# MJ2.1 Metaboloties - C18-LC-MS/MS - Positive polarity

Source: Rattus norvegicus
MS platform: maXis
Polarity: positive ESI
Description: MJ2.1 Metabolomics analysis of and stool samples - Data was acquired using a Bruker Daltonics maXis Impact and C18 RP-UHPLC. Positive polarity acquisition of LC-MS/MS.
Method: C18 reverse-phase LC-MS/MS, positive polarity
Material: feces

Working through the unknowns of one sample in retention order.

{"spectrum": "F1", "rt_sec": 228, "selected_ion_mz": 645.3494, "charge_state": "1+", "mz": [83.085, 126.091, 136.076, 196.096, 292.117, 343.164, 359.160, 377.171, 378.174, 466.234, 484.244, 502.254, 502.773, 503.255], "i": [5, 6, 5, 22, 5, 5, 7, 100, 6, 17, 17, 66, 5, 7], "ann": ["C6H11+", "C7H12NO+", "C8H10NO+", "C10H14NO3+", "C15H18NO5+", "", "C19H23N2O5+", "C19H25N2O6+", "", "C26H32N3O5+ (C7H17NO4 lost)", "C26H34N3O6+ (C7H15NO3 lost)", "C26H36N3O7+ (C7H13NO2 lost)", "", ""]}
Call: C33H49N4O9+; most likely C33H48N4O9 as [M+H]+. No structure assigned. Estimated probability 0.73.

{"spectrum": "F2", "rt_sec": 228, "selected_ion_mz": 297.1688, "charge_state": "1+", "mz": [95.086, 121.101, 173.132, 197.132, 215.143, 232.928, 233.154, 234.157, 243.138, 250.939, 251.162, 261.148], "i": [3, 16, 8, 11, 22, 11, 100, 8, 6, 6, 19, 3], "ann": ["", "C9H13+ (C7H12O5 lost)", "C13H17+ (C3H8O5 lost)", "C15H17+ (CH8O5 lost)", "C15H19O+ (CH6O4 lost)", "", "C15H21O2+ (CH2O2 + H2O lost)", "", "C16H19O2+ (3 H2O lost)", "", "", ""]}
Call: Ion formula probably C16H25O5+. Estimated probability 0.59.

{"spectrum": "F3", "rt_sec": 229, "selected_ion_mz": 593.3334, "charge_state": "1+", "mz": [81.070, 83.086, 124.076, 126.091, 166.086, 180.102, 285.159, 344.173, 345.181, 346.184, 468.249, 469.253, 470.265, 593.334], "i": [5, 5, 6, 6, 23, 11, 5, 5, 100, 9, 57, 7, 22, 58], "ann": ["C6H9+", "C6H11+", "C7H10NO+", "C7H12NO+", "C9H12NO2+", "C10H14NO2+", "C17H21N2O2+", "", "C19H25N2O4+", "", "C26H34N3O5+ (C7H11NO lost)", "", "C26H36N3O5+ (C7H9NO lost)", "C33H45N4O6+ (precursor)"]}
Call: Tentatively Urobilinogen, CCC1=C(C)C(Cc2[nH]c(Cc3[nH]c(CC4NC(=O)C(C)=C4CC)c(C)c3CCC(=O)O)c(CCC(=O)O)c2C)NC1=O (C33H44N4O6, [M+H]+). Estimated probability 0.54.
Chance of each structure for C33H44N4O6 [M+H]+: Urobilinogen, CCC1=C(C)C(Cc2[nH]c(Cc3[nH]c(CC4NC(=O)C(C)=C4CC)c(C)c3CCC(=O)O)c(CCC(=O)O)c2C)NC1=O (0.54) | none of these (0.46)

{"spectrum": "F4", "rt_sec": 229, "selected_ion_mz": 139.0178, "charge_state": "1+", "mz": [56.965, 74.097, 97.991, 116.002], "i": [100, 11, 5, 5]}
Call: Likely inorganic or metal-containing ion. Estimated probability 0.80.

{"spectrum": "F5", "rt_sec": 229, "selected_ion_mz": 306.2426, "charge_state": "1+", "mz": [55.055, 81.070, 91.054, 95.086, 109.101, 138.091, 145.102, 171.117, 180.102, 181.105, 215.142, 241.195, 259.206, 306.241], "i": [6, 8, 30, 7, 6, 9, 9, 7, 100, 19, 8, 6, 7, 57], "ann": ["C4H7+", "C6H9+", "C7H7+", "C7H11+", "C8H13+ (C11H19NO2 lost)", "C8H12NO+ (C11H20O lost)", "C11H13+ (C8H19NO2 lost)", "", "C10H14NO2+ (C9H18 lost)", "", "", "C18H25+ (CH7NO2 lost)", "C18H27O+ (CH5NO lost)", "C19H32NO2+ (precursor)"]}
Call: C19H32NO2+; most likely C19H32NO2 as [M]+. No structure assigned. This scan alone may not settle the call. Estimated probability 0.86.
Chance of each structure for C19H32NO2 [M]+: C[N+](C)(CCCCCCCCCC(=O)O)Cc1ccccc1 (in silico) (0.17) | none of these (0.83)

{"spectrum": "F6", "rt_sec": 231, "selected_ion_mz": 615.3146, "charge_state": "1+", "mz": [140.068, 146.058, 148.073, 190.084, 202.084, 313.151, 315.167, 325.152, 327.167, 366.154, 367.163, 490.233, 492.244, 615.313], "i": [10, 9, 28, 51, 100, 32, 25, 12, 11, 12, 11, 28, 12, 84], "ann": ["C5H11NNaO2+", "C7H9NNaO+", "C7H11NNaO+", "C9H13NNaO2+", "C10H13NNaO2+", "", "", "", "", "", "", "", "C32H32N2O3+•", "C33H44N4NaO6+ (precursor)"]}
Call: Tentatively Urobilinogen, CCC1=C(C)C(Cc2[nH]c(Cc3[nH]c(CC4NC(=O)C(C)=C4CC)c(C)c3CCC(=O)O)c(CCC(=O)O)c2C)NC1=O (C33H44N4O6, [M+Na]+). Estimated probability 0.68.
Chance of each structure for C33H44N4O6 [M+Na]+: Urobilinogen, CCC1=C(C)C(Cc2[nH]c(Cc3[nH]c(CC4NC(=O)C(C)=C4CC)c(C)c3CCC(=O)O)c(CCC(=O)O)c2C)NC1=O (0.68) | CCC1=C(C)C(Cc2[nH]c(Cc3[nH]c(CC4NC(=O)C(CC)=C4C)c(C)c3CCC(=O)O)c(CCC(=O)O)c2C)NC1=O (0.08) | none of these (0.24)

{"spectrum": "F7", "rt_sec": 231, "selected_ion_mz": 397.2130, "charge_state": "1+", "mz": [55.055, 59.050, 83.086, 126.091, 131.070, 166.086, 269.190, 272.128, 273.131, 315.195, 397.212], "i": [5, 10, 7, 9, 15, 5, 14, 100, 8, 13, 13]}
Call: Low-mass fragments fit 83.086 C6H11+, 59.050 C3H7O+. Ranked ion formulas (unconfirmed): C23H29N2O4+ (score 0.34, explains 92%).

{"spectrum": "F8", "rt_sec": 232, "selected_ion_mz": 333.1805, "charge_state": "1+", "mz": [120.081, 133.101, 162.091, 243.150, 245.129, 257.165, 258.168, 260.151, 269.190, 287.201, 301.154, 302.160, 315.196, 333.177], "i": [6, 5, 6, 8, 8, 100, 7, 7, 12, 10, 29, 15, 5, 48], "ann": ["C8H10N+", "C10H13+", "C10H12NO+ (C8H13NO3 lost)", "C15H19N2O+ (C3H6O3 lost)", "C14H17N2O2+ (C4H8O2 lost)", "C16H21N2O+ (C2H4O3 lost)", "", "", "", "", "C17H21N2O3+ (CH4O lost)", "", "", ""]}
Call: C18H25N2O4+; most likely C18H24N2O4 as [M+H]+. No structure assigned. Estimated probability 0.73.

{"spectrum": "F9", "rt_sec": 235, "selected_ion_mz": 498.3439, "charge_state": "1+", "mz": [95.085, 107.085, 108.048, 109.102, 113.096, 121.101, 145.101, 159.117, 166.086, 173.133, 313.215, 409.273, 427.284, 445.295], "i": [11, 9, 10, 11, 11, 12, 10, 10, 37, 9, 24, 46, 100, 45], "ann": ["C7H11+", "C8H11+", "", "C8H13+", "C7H13O+", "C9H13+", "C11H13+", "C12H15+", "C9H12NO2+", "C13H17+", "", "C27H37O3+ (H11NO4 lost)", "C27H39O4+ (H9NO3 lost)", "C27H41O5+ (2 H2O + NH3 lost)"]}
Call: Ion formula probably C27H48NO7+. Estimated probability 0.89.

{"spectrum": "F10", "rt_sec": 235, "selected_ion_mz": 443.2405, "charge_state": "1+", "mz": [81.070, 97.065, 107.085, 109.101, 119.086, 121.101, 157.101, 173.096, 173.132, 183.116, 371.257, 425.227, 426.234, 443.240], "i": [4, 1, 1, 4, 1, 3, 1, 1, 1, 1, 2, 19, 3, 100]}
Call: C24H36NaO6+; most likely C24H36O6 as [M+Na]+. No structure assigned.

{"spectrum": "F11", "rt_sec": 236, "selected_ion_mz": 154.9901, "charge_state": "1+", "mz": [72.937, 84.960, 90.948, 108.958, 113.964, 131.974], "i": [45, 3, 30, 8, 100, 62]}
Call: Likely inorganic or metal-containing ion. Estimated probability 0.80.

{"spectrum": "F12", "rt_sec": 236, "selected_ion_mz": 413.3043, "charge_state": "1+", "mz": [81.070, 93.070, 95.086, 109.101, 121.101, 145.101, 157.101, 159.117, 334.237, 352.247, 373.200, 377.286, 395.295, 413.305], "i": [18, 8, 16, 25, 7, 7, 20, 9, 71, 16, 10, 7, 25, 100], "ann": ["C6H9+", "C7H9+", "C7H11+", "C8H13+", "C9H13+", "C11H13+", "C12H13+", "C12H15+", "", "", "", "", "C27H39O2+ (H2O lost)", "C27H41O3+ (precursor)"]}
Call: C27H41O3+; most likely C27H40O3 as [M+H]+. No structure assigned. Estimated probability 0.75.
Chance of each structure for C27H40O3 [M+H]+: Calcipotriol, C=C1C(=CC=C2CCCC3(C)C2CCC3C(C)C=CC(O)C2CC2)CC(O)CC1O (0.34) | C=C1C(=CC=C2CCCC3(C)C2CCC3C(C)C=C=CC(C)(C)O)CC(O)CC1O (0.07) | CC(CO)CC1=C2CC3C4CC=C5CC(O)CCC5(C)C4CCC3(C)C2C(C)C1=O (0.07) | none of these (0.52)

{"spectrum": "F13", "rt_sec": 237, "selected_ion_mz": 367.2087, "charge_state": "1+", "mz": [81.070, 95.086, 107.085, 109.101, 163.112, 167.107, 221.134, 239.143, 257.189, 285.184, 303.195, 331.193, 349.218, 367.208], "i": [11, 11, 14, 10, 14, 21, 33, 12, 15, 27, 15, 15, 29, 100], "ann": ["C6H9+", "C7H11+", "C8H11+", "C8H13+", "C11H15O+", "C10H15O2+", "", "C17H19O+ (CH13NaO5 lost)", "", "", "", "", "", "C18H32NaO6+ (precursor)"]}
Call: Ion formula probably C18H32NaO6+. This scan alone may not settle the call. Estimated probability 0.74.

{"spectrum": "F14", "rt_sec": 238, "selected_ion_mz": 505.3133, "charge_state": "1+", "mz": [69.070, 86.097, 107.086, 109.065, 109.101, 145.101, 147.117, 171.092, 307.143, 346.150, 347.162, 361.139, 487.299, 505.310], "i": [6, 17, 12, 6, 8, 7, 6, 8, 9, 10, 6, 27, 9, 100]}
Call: Low-mass fragments fit 147.117 C11H15+, 145.101 C11H13+, 109.101 C8H13+, 107.086 C8H11+, 86.097 C5H12N+, 69.070 C5H9+. Often a marker: 86.097 (leucine or isoleucine immonium); isomers are possible.

{"spectrum": "F15", "rt_sec": 240, "selected_ion_mz": 484.3624, "charge_state": "1+", "mz": [81.070, 95.086, 107.086, 109.101, 119.086, 121.101, 159.116, 171.117, 269.189, 359.162, 377.284, 395.296, 413.306, 443.241], "i": [12, 28, 15, 27, 13, 13, 14, 15, 12, 40, 24, 96, 100, 41], "ann": ["C6H9+", "C7H11+", "C8H11+", "C8H13+", "C9H11+", "C9H13+", "C12H15+", "C13H15+", "", "", "", "C27H39O2+ (H11NO4 lost)", "C27H41O3+ (H9NO3 lost)", ""]}
Call: [M+NH4]+ of C27H46O6; probably CC(CCCC(C)C1CCC2C3C(O)CC4CC(O)C(O)CC4(C)C3CC(O)C12C)C(=O)O or a near isomer. Estimated probability 0.76.
Chance of each structure for C27H46O6 [M+NH4]+: CC(CCCC(C)C1CCC2C3C(O)CC4CC(O)C(O)CC4(C)C3CC(O)C12C)C(=O)O (0.23) | CC(CCCC(C)C1CCC2C3C(O)C(O)C4CC(O)CCC4(C)C3CC(O)C12C)C(=O)O (0.08) | none of these (0.69)

{"spectrum": "F16", "rt_sec": 241, "selected_ion_mz": 500.3571, "charge_state": "1+", "mz": [81.070, 95.086, 107.086, 109.101, 147.117, 157.101, 159.118, 253.195, 393.279, 411.290, 412.293, 429.300, 430.302, 447.309], "i": [11, 13, 10, 9, 5, 11, 16, 9, 12, 100, 10, 95, 12, 14], "ann": ["C6H9+", "C7H11+", "C8H11+", "C8H13+", "C11H15+", "C12H13+", "C12H15+", "C19H25+", "", "C27H39O3+ (H11NO4 lost)", "", "C27H41O4+ (H9NO3 lost)", "", "C27H43O5+ (2 H2O + NH3 lost)"]}
Call: [M+NH4]+ of C27H46O7; a weak lead is CC(CCC(=O)C(O)C(O)CO)C1CCC2C3C(O)CC4CC(O)CCC4(C)C3CC(O)C12C or something close to it. Likely class: Steroids and steroid derivatives. Estimated probability 0.50.

{"spectrum": "F17", "rt_sec": 242, "selected_ion_mz": 507.2609, "charge_state": "1+", "mz": [126.091, 154.065, 171.092, 180.102, 203.081, 215.081, 235.123, 308.151, 309.159, 382.176, 434.243, 483.227, 484.230, 507.254], "i": [8, 20, 100, 31, 14, 15, 16, 11, 33, 21, 12, 25, 15, 13], "ann": ["C7H12NO+", "C11H8N+", "C11H11N2+", "C10H14NO2+", "C11H11N2O2+", "C12H11N2O2+", "C16H15N2+", "C16H22NO5+ (C12H13N3 lost)", "C19H21N2O2+ (C9H14N2O3 lost)", "C21H24N3O4+ (C7H11NO lost)", "C26H32N3O3+ (C2H3NO2 lost)", "", "", ""]}
Call: Ion formula probably C28H35N4O5+. Estimated probability 0.54.

{"spectrum": "F18", "rt_sec": 243, "selected_ion_mz": 611.3436, "charge_state": "1+", "mz": [180.102, 287.139, 301.154, 303.170, 304.174, 343.164, 344.173, 361.176, 468.248, 486.259, 593.331, 611.350], "i": [21, 7, 5, 100, 10, 6, 11, 5, 13, 9, 11, 6], "ann": ["C10H14NO2+", "C16H19N2O3+", "C17H21N2O3+", "C17H23N2O3+", "", "C19H23N2O4+", "C19H24N2O4+•", "C19H25N2O5+", "C26H34N3O5+ (C7H13NO2 lost)", "C26H36N3O6+ (C7H11NO lost)", "C33H45N4O6+ (H2O lost)", "C33H47N4O7+ (precursor)"]}
Call: C33H47N4O7+; most likely C33H46N4O7 as [M+H]+. No structure assigned. Estimated probability 0.88.

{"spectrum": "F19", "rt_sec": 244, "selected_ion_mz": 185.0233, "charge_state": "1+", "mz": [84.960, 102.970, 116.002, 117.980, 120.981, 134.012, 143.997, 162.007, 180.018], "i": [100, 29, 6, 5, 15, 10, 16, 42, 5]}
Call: Probably not a sample metabolite as such: calcium adduct ion, CaC5H9N2O3+. Estimated probability 0.93.

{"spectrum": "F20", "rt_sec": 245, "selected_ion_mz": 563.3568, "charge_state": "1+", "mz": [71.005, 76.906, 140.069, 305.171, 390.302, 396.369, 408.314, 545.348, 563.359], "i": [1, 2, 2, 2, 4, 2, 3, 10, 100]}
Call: Ion formula probably C30H52NaO8+. This scan alone may not settle the call.

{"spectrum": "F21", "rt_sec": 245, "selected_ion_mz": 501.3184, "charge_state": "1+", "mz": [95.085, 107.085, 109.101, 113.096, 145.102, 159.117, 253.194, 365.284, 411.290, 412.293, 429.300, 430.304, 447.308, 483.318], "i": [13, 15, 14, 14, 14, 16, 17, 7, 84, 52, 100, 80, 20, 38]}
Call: Low-mass fragments fit 159.117 C12H15+, 145.102 C11H13+, 109.101 C8H13+, 107.085 C8H11+, 95.085 C7H11+. Ranked ion formulas (unconfirmed): C28H46NaO6+ (score 0.22, explains 87%).

{"spectrum": "F22", "rt_sec": 246, "selected_ion_mz": 607.3121, "charge_state": "1+", "mz": [124.076, 140.068, 180.102, 181.105, 301.154, 303.170, 304.173, 317.149, 410.133, 464.217, 482.228], "i": [11, 6, 100, 3, 3, 47, 3, 3, 6, 3, 4], "ann": ["C7H10NO+", "", "C10H14NO2+", "", "", "C17H23N2O3+", "", "", "C21H20N3O6+ (C12H23NO lost)", "", "C26H32N3O6+ (C7H11NO lost)"]}
Call: Ion formula probably C33H43N4O7+. Likely class: Tetrapyrroles and derivatives. Estimated probability 0.82.

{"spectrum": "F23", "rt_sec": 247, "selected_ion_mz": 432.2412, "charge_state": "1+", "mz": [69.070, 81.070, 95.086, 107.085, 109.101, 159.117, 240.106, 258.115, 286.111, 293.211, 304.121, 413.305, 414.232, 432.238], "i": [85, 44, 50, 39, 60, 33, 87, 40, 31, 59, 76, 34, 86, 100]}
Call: Precursor loses H2O to 414.232. Ranked ion formulas (unconfirmed): C21H38NO6S+ (score 0.89, explains 92%). Top candidate: [M+H]+ of C21H37NO6S. Under C21H38NO6S+: fragments: 414.232 C21H36NO5S+, 304.121 C13H22NO5S+, 293.211 C18H29O3+, 286.111 C13H20NO4S+, 258.115 C12H20NO3S+, 240.106 C12H18NO2S+, 159.117 C12H15+, 109.101 C8H13+, 107.085 C8H11+, 95.086 C7H11+, 81.070 C6H9+, 69.070 C5H9+.

{"spectrum": "F24", "rt_sec": 248, "selected_ion_mz": 629.3542, "charge_state": "1+", "mz": [83.086, 126.091, 150.091, 166.086, 168.102, 178.086, 180.102, 184.097, 196.097, 275.174, 291.170, 303.170, 309.180, 321.180], "i": [13, 40, 9, 55, 22, 13, 26, 56, 13, 11, 22, 100, 18, 34], "ann": ["C6H11+", "C7H12NO+", "C9H12NO+", "C9H12NO2+", "C9H14NO2+", "C10H12NO2+", "C10H14NO2+", "C9H14NO3+", "C10H14NO3+", "", "C16H23N2O3+", "C17H23N2O3+", "C16H25N2O4+", "C17H25N2O4+"]}
Call: Ion formula probably C33H49N4O8+. Estimated probability 0.59.

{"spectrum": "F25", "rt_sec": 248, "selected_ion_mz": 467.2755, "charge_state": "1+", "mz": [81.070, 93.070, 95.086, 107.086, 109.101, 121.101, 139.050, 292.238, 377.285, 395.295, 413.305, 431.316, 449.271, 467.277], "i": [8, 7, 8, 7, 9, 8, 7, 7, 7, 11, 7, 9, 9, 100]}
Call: Low-mass fragments fit 139.050 C6H7N2O2+, 121.101 C9H13+, 109.101 C8H13+, 107.086 C8H11+, 95.086 C7H11+, 93.070 C7H9+, 81.070 C6H9+.

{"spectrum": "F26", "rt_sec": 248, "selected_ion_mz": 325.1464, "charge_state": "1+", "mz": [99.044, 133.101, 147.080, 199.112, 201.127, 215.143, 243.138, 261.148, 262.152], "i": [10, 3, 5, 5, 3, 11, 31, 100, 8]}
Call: Ranked ion formulas (unconfirmed): C17H25O4S+ (score 0.69, explains 86%). Top candidate: [M+H]+ of C17H24O4S. Under C17H25O4S+: peaks explained: 261.148 C16H21O3+, 243.138 C16H19O2+, 215.143 C15H19O+, 199.112 C14H15O+, 147.080 C10H11O+, 99.044 C5H7O2+.

{"spectrum": "F27", "rt_sec": 248, "selected_ion_mz": 317.1354, "charge_state": "1+", "mz": [107.086, 109.101, 123.117, 133.101, 147.117, 159.117, 197.134, 215.143, 243.211, 253.195, 271.206, 299.124, 299.198, 317.136], "i": [14, 16, 9, 13, 11, 12, 12, 18, 10, 27, 34, 45, 13, 100], "ann": ["C8H11+", "C8H13+", "C9H15+ (C7H7NaO5 lost)", "C10H13+ (C6H9NaO5 lost)", "C11H15+ (C5H7NaO5 lost)", "C12H15+ (C4H7NaO5 lost)", "", "C15H19O+ (CH3NaO4 lost)", "", "", "", "C16H20NaO4+ (H2O lost)", "", "C16H22NaO5+ (precursor)"]}
Call: C16H22NaO5+; most likely C16H22O5 as [M+Na]+. No structure assigned. Estimated probability 0.77.

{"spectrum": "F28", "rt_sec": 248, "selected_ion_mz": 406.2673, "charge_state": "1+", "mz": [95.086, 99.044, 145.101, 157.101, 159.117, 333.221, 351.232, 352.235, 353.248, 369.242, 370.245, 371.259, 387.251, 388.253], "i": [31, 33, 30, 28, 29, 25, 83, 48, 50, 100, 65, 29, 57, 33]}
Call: C24H37O5+; most likely C24H36O5 as [M+H]+. No structure assigned. Likely class: Steroids and steroid derivatives. The selected precursor is its M+1 isotope peak. Estimated probability 0.76.

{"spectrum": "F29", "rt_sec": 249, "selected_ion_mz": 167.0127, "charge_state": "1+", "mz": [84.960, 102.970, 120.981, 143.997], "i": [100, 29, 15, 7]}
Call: Likely inorganic or metal-containing ion. Estimated probability 0.80.
